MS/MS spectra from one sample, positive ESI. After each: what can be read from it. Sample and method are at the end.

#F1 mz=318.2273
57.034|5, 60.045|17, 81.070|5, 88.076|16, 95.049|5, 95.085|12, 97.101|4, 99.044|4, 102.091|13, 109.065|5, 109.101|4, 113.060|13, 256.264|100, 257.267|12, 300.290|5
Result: Composition C16H32NO5+; not identified further. A better scan would help confirm this. RT = 4.4 min

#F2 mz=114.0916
55.055|5 = C4H7+, 56.050|2 = C3H6N+, 59.061|5, 67.029|3, 68.050|8 = C4H6N+, 69.070|12 = C5H9+, 70.065|5 = C4H8N+, 71.029|36, 72.028|5, 72.081|8 = C4H10N+, 72.938|8, 73.040|1, 73.065|7 = C4H9O+, 73.076|8, 74.060|5 = C3H8NO+, 74.097|1, 79.054|5 = C6H7+, 80.035|11, 86.060|8 = C4H8NO+, 90.948|2, 91.001|1, 96.081|9 = C6H10N+, 97.065|4 = C6H9O+, 98.060|3 = C5H8NO+, 114.092|100 = C6H12NO+ precursor
Result: C6H12NO+; most likely C6H11NO as [M+H]+. No structure assigned. Estimated probability 0.75. RT = 4.4 min

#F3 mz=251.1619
51.014|1, 57.070|2 = C4H9+, 59.050|3 = C3H7O+, 69.070|2 = C5H9+, 80.948|8, 81.070|6 = C6H9+, 83.086|3 = C6H11+, 91.054|2 = C7H7+, 93.070|7 = C7H9+, 95.085|11 = C7H11+, 99.081|2 = C6H11O+, 105.070|1 = C8H9+, 107.086|3 = C8H11+, 109.101|3 = C8H13+, 119.086|2 = C9H11+, 121.101|3 = C9H13+, 123.117|6 = C9H15+, 133.102|3 = C10H13+, 193.196|3, 202.932|2, 208.051|1, 233.154|3, 251.162|100 = C13H24NaO3+ precursor
Result: C13H24NaO3+; most likely C13H24O3 as [M+Na]+. No structure assigned. This ion alone may not settle the call. Estimated probability 0.83. RT = 4.4 min

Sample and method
Species: Mus musculus
MS platform: Q Exactive
Material: blood plasma
Time: 10 weeks
Dataset: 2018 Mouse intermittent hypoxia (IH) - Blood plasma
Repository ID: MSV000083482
